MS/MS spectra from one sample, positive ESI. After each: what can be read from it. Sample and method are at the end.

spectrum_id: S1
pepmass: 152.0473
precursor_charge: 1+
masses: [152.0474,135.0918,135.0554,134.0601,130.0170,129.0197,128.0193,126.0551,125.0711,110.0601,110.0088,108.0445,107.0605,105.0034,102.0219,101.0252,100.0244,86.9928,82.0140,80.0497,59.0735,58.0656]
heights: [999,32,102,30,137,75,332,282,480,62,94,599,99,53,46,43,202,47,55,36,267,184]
Ion formula probably C6H11KNO+. Another ion of the same compound would help confirm this. Much of the strong signal is not assigned to this ion. RT = 4.8 min

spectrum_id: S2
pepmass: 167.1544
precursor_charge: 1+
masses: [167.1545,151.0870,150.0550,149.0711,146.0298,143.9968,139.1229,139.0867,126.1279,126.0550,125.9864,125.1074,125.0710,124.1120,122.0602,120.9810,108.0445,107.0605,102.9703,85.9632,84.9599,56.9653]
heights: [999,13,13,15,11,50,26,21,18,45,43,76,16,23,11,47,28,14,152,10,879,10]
Ion formula probably C10H19N2+. This spectrum alone may not be enough to confirm it. Much of the strong signal is not assigned to this ion. RT = 4.8 min

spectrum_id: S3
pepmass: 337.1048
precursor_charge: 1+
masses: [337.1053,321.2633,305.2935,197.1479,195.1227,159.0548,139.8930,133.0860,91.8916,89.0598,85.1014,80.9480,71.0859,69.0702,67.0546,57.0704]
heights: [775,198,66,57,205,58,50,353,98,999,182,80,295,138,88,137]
Likely Diethylene glycol dibenzoate, O=C(OCCOCCOC(=O)c1ccccc1)c1ccccc1 (C18H18O5, [M+Na]+). Another ion of the same compound would help confirm this. RT = 4.8 min.
Peak formulas, by exact mass: 57.0704 = C4H9+; 67.0546 = C5H7+; 69.0702 = C5H9+; 71.0859 = C5H11+; 85.1014 = C6H13+; 337.1053 = C18H18NaO5+ precursor

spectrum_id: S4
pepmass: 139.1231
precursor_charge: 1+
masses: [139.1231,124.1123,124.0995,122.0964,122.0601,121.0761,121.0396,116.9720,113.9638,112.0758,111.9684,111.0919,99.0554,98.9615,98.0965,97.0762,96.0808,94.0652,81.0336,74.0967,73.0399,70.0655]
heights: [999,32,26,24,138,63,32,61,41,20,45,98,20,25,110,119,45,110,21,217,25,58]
Ion formula probably C8H15N2+. RT = 4.9 min.
Peak formulas, by exact mass: 70.0655 = C4H8N+ loss of C4H7N; 74.0967 = C4H12N+ loss of C4H3N; 94.0652 = C6H8N+ loss of C2H7N; 96.0808 = C6H10N+ loss of C2H5N; 97.0762 = C5H9N2+ loss of C3H6; 98.0965 = C6H12N+ loss of C2H3N; 111.0919 = C6H11N2+ loss of C2H4; 122.0964 = C8H12N+ loss of NH3; 139.1231 = C8H15N2+ precursor

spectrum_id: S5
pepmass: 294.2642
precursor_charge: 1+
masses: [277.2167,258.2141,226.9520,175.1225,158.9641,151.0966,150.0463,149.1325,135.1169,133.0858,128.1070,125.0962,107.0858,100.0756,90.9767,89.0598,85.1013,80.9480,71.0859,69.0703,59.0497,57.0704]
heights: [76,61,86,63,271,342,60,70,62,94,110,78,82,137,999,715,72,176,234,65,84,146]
Ion C15H36NO4+, likely [M+NH4]+ of C15H32O4; structure open. Likely class: Organooxygen compounds. RT = 4.9 min.
Ranked candidates for C15H32O4 [M+NH4]+: 2-[2-(2-nonoxyethoxy)ethoxy]ethanol, CCCCCCCCCOCCOCCOCCO, p=0.44; 2-[2-[2-(7-methyloctoxy)ethoxy]ethoxy]ethanol, CC(C)CCCCCCOCCOCCOCCO, p=0.03; 2-[2-[2-(6-methyloctoxy)ethoxy]ethoxy]ethanol, CCC(C)CCCCCOCCOCCOCCO, p=0.03; 2-[2-[2-(2-methyloctoxy)ethoxy]ethoxy]ethanol, CCCCCCC(C)COCCOCCOCCO, p=0.03; something else, p=0.47
Peak formulas, by exact mass: 57.0704 = C4H9+; 59.0497 = C3H7O+; 69.0703 = C5H9+; 71.0859 = C5H11+; 85.1013 = C6H13+; 107.0858 = C8H11+; 125.0962 = C8H13O+; 135.1169 = C10H15+; 149.1325 = C11H17+; 151.0966 = C6H15O4+

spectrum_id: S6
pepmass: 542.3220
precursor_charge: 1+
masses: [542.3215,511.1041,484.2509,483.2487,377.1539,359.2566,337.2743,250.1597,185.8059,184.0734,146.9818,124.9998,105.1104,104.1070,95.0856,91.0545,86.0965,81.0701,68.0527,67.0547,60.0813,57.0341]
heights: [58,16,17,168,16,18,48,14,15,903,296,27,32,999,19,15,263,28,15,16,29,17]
Likely the lipid LPC 20:5 (C28H48NO7P, [M+H]+). RT = 4.9 min.
Peak formulas, by exact mass: 86.0965 = C5H12N+; 104.1070 = C5H14NO+; 184.0734 = C5H15NO4P+; 337.2743 = C21H37O3+; 542.3215 = C28H49NO7P+ precursor

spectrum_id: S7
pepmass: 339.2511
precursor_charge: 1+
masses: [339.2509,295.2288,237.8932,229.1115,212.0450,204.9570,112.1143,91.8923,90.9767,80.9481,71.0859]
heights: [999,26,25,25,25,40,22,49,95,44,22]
Ion formula C18H36NaO4+; adduct and structure open. Another ion of the same compound would help confirm this. RT = 4.9 min

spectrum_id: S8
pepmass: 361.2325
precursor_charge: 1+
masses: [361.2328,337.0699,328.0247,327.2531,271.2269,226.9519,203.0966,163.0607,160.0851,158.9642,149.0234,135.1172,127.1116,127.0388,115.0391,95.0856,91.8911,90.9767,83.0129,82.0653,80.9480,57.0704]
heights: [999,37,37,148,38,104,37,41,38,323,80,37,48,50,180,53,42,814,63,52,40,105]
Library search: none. Formula: undetermined. Fragments with one fitting formula: 163.0607 C6H11O5+, 127.1116 C8H15O+, 127.0388 C6H7O3+, 115.0391 C5H7O3+, 95.0856 C7H11+, 83.0129 C4H3O2+, 82.0653 C5H8N+, 57.0704 C4H9+. RT = 4.9 min

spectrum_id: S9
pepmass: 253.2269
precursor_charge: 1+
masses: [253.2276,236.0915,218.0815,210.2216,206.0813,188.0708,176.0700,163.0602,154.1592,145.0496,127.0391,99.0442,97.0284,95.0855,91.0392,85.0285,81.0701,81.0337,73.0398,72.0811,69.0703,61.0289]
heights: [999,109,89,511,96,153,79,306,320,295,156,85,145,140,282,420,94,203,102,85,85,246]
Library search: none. Formula: undetermined. Mass differences fit HNCO to 210.2216. Fragments with one fitting formula: 154.1592 C10H20N+, 95.0855 C7H11+, 81.0701 C6H9+, 81.0337 C5H5O+, 73.0398 C2H5N2O+, 72.0811 C4H10N+, 69.0703 C5H9+. RT = 5.0 min

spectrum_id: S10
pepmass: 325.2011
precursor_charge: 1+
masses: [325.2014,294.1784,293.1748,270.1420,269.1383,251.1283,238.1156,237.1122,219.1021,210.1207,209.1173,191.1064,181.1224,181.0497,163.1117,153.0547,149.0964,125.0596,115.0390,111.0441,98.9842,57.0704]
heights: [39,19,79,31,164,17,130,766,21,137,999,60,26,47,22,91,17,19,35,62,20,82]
Ion C18H29O5+, likely [M+H]+ of C18H28O5; structure open. RT = 5.0 min.
Peak formulas, by exact mass: 57.0704 = C4H9+; 111.0441 = C6H7O2+; 153.0547 = C8H9O3+; 181.0497 = C9H9O4+; 191.1064 = C12H15O2+; 209.1173 = C12H17O3+; 237.1122 = C13H17O4+ loss of C5H12O; 269.1383 = C14H21O5+ loss of C4H8; 293.1748 = C17H25O4+ loss of CH4O; 325.2014 = C18H29O5+ precursor

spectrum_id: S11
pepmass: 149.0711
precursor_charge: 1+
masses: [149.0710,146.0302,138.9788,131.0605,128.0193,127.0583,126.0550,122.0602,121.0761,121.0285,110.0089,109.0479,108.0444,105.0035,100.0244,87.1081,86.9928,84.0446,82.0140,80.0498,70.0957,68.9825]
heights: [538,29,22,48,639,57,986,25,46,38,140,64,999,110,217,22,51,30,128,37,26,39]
Ion formula C8H9N2O+; adduct and structure open. Much of the strong signal is not assigned to this ion. RT = 5.1 min

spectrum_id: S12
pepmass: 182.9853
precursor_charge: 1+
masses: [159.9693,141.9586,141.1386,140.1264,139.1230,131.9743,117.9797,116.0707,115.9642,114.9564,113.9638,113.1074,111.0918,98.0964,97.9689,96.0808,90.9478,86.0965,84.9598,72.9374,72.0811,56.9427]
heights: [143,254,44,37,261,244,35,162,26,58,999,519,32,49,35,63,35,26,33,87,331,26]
Reads as inorganic or metal-containing ion. RT = 5.1 min

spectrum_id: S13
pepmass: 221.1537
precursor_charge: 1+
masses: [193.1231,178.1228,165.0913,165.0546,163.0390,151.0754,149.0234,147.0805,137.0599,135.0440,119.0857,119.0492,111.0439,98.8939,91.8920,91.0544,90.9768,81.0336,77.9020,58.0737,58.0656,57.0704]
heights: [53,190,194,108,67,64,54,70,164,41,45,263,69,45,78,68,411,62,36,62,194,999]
Likely 2,6-Di-tert-butyl-1,4-benzoquinone, CC(C)(C)C1=CC(=O)C=C(C(C)(C)C)C1=O (C14H20O2, [M+H]+). RT = 5.1 min.
Ranked candidates for C14H20O2 [M+H]+: 2,6-Di-tert-butyl-1,4-benzoquinone, CC(C)(C)C1=CC(=O)C=C(C(C)(C)C)C1=O, p=0.82; CC(C)(C)C1=CC(=O)C(C(C)(C)C)=CC1=O, p=0.07; something else, p=0.11
Peak formulas, by exact mass: 57.0704 = C4H9+ from *C(C)(C)C; 81.0336 = C5H5O+; 91.0544 = C7H7+; 111.0439 = C6H7O2+; 119.0492 = C8H7O+; 119.0857 = C9H11+; 135.0440 = C8H7O2+ loss of C6H14; 137.0599 = C8H9O2+ loss of C6H12; 147.0805 = C10H11O+ loss of C4H10O; 151.0754 = C9H11O2+ loss of C5H10; 165.0913 = C10H13O2+ from *C1=CC(=O)C=C(C(C)(C)C)C1=O; 193.1231 = C12H17O2+ loss of C2H4

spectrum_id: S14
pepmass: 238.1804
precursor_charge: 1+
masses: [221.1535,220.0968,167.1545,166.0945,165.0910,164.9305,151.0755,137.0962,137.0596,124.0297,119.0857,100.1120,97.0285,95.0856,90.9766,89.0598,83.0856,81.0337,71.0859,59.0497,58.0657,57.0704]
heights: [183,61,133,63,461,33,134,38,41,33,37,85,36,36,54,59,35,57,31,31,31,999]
Tentatively 2,6-Di-tert-butyl-1,4-benzoquinone, CC(C)(C)C1=CC(=O)C=C(C(C)(C)C)C1=O (C14H20O2, [M+NH4]+). RT = 5.1 min.
Ranked candidates for C14H20O2 [M+NH4]+: 2,6-Di-tert-butyl-1,4-benzoquinone, CC(C)(C)C1=CC(=O)C=C(C(C)(C)C)C1=O, p=0.60; CC(C)(C)C1=CC(=O)C(C(C)(C)C)=CC1=O, p=0.12; something else, p=0.28
Peak formulas, by exact mass: 57.0704 = C4H9+; 81.0337 = C5H5O+; 137.0596 = C8H9O2+; 151.0755 = C9H11O2+ loss of C5H13N; 165.0910 = C10H13O2+ loss of C4H11N; 221.1535 = C14H21O2+ loss of NH3

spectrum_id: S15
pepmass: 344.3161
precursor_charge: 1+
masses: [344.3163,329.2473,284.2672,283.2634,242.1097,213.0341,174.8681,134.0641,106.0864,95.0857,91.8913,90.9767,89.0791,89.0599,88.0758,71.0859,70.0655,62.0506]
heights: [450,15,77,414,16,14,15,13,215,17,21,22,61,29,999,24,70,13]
Tentatively N,N-bis(2-hydroxyethyl)hexadecanamide, CCCCCCCCCCCCCCCC(=O)N(CCO)CCO or a related isomer (C20H41NO3, [M+H]+). RT = 5.1 min.
Ranked candidates for C20H41NO3 [M+H]+: N,N-bis(2-hydroxyethyl)hexadecanamide, CCCCCCCCCCCCCCCC(=O)N(CCO)CCO, p=0.66; 2-(2-hydroxyethylamino)ethyl hexadecanoate, CCCCCCCCCCCCCCCC(=O)OCCNCCO (in silico), p=0.04; something else, p=0.30
Peak formulas, by exact mass: 70.0655 = C4H8N+; 88.0758 = C4H10NO+; 106.0864 = C4H12NO2+; 283.2634 = C18H35O2+ loss of C2H7NO; 344.3163 = C20H42NO3+ precursor

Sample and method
Organism: Homo sapiens
MS platform: Q Exactive
Study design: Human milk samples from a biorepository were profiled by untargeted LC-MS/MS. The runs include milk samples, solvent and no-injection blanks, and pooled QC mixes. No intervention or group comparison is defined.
Material: human milk
MassIVE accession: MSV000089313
